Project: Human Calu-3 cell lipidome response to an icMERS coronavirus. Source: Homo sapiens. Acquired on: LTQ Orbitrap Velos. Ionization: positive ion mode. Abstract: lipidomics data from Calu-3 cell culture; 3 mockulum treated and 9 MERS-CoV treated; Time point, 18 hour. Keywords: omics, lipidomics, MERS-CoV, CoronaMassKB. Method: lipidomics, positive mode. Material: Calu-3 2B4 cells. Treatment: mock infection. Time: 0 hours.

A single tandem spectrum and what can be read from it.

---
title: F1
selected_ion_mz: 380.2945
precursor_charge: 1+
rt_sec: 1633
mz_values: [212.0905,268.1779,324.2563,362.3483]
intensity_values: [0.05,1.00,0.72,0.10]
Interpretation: The ion is C26H38NO+. This scan alone may not settle the call. Much of the strong signal is not assigned to this ion.
